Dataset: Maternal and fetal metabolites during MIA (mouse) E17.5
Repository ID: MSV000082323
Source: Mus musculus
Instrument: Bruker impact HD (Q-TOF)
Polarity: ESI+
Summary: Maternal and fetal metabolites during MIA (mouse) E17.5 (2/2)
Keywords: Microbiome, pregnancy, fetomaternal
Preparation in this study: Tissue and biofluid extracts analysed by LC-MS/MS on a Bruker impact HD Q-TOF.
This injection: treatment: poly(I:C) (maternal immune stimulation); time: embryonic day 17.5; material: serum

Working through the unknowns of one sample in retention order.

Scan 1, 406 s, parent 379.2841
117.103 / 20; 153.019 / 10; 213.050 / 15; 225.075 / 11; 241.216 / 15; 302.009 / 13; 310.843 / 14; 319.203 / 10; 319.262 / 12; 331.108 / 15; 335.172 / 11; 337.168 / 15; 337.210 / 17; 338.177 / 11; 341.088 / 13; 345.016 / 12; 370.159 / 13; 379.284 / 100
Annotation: Best ion formula, uncertain: C21H40NaO4+. This ion alone may not settle the call. Much of the strong signal is not assigned to this ion.

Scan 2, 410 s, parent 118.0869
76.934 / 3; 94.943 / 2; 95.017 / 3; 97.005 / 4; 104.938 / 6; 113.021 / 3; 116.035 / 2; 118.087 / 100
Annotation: Best ion formula, uncertain: C5H12NO2+.

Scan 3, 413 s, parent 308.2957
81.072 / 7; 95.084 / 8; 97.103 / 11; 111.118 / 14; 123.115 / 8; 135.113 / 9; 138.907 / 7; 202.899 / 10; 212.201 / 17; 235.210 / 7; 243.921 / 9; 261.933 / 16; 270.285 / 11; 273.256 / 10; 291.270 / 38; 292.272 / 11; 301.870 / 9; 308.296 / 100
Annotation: A weak lead: FA 20:2 amide, C20H37NO, [M+H]+.

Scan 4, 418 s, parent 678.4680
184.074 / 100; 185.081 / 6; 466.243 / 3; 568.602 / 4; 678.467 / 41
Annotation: Ion C35H69NO9P+, likely [M+H]+ of C35H68NO9P; structure open. Class: Glycerophospholipids. This scan alone may not settle the call.
Peak formulas, by exact mass: m/z 184.074 C5H15NO4P+ | m/z 185.081 C9H13O4+ | m/z 678.467 C35H69NO9P+ (precursor)

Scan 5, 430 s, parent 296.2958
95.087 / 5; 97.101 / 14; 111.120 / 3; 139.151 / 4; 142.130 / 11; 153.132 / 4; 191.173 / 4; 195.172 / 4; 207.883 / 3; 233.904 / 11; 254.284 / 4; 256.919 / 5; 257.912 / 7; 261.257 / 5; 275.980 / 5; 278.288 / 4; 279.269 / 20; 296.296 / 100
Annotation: Best ion formula, uncertain: C19H38NO+.

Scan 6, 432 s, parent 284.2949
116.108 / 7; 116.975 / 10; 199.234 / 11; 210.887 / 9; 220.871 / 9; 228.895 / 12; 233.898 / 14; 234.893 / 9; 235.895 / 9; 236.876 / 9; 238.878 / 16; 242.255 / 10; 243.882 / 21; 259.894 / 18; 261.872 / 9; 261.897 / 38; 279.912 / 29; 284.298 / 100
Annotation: Best ion formula, uncertain: C18H38NO+. Much of the strong signal is not assigned to this ion.

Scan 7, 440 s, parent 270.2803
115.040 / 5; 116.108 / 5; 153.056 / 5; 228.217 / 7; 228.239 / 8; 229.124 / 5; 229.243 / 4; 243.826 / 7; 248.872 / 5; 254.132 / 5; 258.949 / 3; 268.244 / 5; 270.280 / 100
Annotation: Best ion formula, uncertain: C17H36NO+. This scan alone may not settle the call.

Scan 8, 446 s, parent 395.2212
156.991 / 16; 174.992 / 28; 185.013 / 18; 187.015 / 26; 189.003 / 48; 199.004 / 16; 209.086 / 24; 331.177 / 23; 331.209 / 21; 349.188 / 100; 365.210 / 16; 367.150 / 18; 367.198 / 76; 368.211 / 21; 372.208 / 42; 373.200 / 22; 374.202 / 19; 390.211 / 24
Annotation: Neutral losses: HCN to 368.211, CH2O to 365.210.

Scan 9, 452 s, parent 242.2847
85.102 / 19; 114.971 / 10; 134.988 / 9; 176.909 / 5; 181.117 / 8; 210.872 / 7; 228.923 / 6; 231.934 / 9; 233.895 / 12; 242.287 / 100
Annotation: Ion formula C16H36N+; adduct and structure open.

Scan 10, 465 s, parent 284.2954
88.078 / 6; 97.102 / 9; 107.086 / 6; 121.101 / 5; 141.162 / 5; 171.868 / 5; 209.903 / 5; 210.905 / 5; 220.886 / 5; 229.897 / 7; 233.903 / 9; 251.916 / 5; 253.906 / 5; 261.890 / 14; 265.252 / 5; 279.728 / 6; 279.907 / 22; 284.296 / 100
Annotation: Best ion formula, uncertain: C18H38NO+.

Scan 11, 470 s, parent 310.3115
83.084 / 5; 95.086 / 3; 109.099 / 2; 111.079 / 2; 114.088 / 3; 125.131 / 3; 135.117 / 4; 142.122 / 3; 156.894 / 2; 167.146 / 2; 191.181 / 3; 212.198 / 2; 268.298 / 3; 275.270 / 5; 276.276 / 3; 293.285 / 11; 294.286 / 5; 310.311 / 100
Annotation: Likely the lipid FA 20:1 amide (C20H39NO, [M+H]+).

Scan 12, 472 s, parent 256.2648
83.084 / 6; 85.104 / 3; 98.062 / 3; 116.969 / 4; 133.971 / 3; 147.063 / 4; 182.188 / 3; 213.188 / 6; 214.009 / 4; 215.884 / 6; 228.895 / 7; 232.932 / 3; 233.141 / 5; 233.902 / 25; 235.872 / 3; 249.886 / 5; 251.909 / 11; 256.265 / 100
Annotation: Best ion formula, uncertain: C16H34NO+. This scan alone may not settle the call.

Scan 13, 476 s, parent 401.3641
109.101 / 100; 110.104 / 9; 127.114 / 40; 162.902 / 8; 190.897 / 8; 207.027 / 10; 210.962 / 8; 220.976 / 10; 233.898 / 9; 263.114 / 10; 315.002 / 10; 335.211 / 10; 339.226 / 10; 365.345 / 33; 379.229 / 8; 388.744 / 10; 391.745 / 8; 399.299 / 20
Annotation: Best ion formula, uncertain: C24H49O4+.
Peak formulas, by exact mass: m/z 109.101 C8H13+ | m/z 365.345 C24H45O2+

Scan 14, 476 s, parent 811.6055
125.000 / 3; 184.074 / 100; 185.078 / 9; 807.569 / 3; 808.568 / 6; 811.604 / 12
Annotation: Likely the lipid PC 38:4 (C46H84NO8P, [M+H]+). The selected precursor is its M+1 isotope peak.

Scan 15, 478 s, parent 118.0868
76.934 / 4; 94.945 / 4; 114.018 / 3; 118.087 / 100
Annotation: Best ion formula, uncertain: C5H12NO2+.

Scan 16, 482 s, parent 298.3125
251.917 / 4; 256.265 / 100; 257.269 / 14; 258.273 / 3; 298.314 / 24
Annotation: Ion C19H40NO+, likely [M+H]+ of C19H39NO; structure open. This scan alone may not settle the call.
Ranked candidates for C19H39NO [M+H]+: Hexadecanoic acid propylamide, CCCCCCCCCCCCCCCC(=O)NCCC (12%) | Palmitoylisopropylamide, CCCCCCCCCCCCCCCC(=O)NC(C)C (7%) | something else (81%)
Peak formulas, by exact mass: m/z 256.265 C16H34NO+ | m/z 298.314 C19H40NO+ (precursor)

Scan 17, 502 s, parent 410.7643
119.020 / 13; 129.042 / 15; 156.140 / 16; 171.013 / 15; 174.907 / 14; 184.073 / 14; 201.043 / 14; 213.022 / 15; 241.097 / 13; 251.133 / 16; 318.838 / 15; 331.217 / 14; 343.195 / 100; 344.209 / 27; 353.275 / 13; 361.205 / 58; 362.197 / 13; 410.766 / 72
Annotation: Unassigned.

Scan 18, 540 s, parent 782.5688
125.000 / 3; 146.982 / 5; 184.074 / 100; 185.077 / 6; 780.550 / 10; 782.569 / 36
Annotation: Best ion formula, uncertain: C44H81NO8P+. Class: Glycerophospholipids.
Peak formulas, by exact mass: m/z 184.074 C5H15NO4P+ | m/z 782.569 C44H81NO8P+ (precursor)

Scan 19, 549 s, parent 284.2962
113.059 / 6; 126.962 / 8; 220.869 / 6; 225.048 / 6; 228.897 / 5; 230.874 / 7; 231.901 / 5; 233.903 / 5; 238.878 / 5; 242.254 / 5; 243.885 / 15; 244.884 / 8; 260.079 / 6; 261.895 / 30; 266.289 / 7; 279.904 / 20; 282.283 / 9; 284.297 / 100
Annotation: Best ion formula, uncertain: C18H38NO+. This scan alone may not settle the call.

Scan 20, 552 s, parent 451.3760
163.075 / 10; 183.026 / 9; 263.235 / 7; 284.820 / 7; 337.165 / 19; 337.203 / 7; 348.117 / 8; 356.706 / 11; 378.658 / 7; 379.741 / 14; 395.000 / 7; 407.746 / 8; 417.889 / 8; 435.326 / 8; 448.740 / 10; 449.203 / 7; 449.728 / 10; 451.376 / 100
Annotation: Best ion formula, uncertain: C26H52NaO4+. This ion alone may not settle the call.

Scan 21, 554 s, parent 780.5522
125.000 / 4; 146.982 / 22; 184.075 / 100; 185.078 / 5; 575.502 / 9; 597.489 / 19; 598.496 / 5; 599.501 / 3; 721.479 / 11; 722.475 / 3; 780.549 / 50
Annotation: Best ion formula, uncertain: C42H80NNaO8P+. Class: Glycerophospholipids.
Peak formulas, by exact mass: m/z 146.982 C2H5NaO4P+ | m/z 721.479 C39H71NaO8P+ | m/z 780.549 C42H80NNaO8P+ (precursor)

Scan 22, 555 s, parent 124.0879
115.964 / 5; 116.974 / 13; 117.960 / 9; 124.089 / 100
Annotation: Best ion formula, uncertain: C6H10N3+. This scan alone may not settle the call.

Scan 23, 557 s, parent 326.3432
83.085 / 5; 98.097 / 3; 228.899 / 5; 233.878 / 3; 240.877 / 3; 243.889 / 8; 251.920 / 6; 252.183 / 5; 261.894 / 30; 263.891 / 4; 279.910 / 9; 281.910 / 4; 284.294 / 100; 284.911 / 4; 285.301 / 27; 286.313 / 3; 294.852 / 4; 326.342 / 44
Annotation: Best ion formula, uncertain: C21H44NO+.
Peak formulas, by exact mass: m/z 83.085 C6H11+ | m/z 284.294 C18H38NO+ | m/z 326.342 C21H44NO+ (precursor)

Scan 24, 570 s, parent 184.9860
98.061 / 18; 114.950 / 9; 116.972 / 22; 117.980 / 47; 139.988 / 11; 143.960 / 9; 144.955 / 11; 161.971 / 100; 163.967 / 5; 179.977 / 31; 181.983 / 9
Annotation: Likely inorganic or metal-containing ion.

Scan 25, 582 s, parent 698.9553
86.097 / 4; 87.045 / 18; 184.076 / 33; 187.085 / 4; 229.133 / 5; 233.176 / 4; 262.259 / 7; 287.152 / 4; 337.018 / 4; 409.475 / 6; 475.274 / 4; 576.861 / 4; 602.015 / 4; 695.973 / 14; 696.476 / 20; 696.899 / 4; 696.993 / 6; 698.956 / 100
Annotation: No confident match or formula.
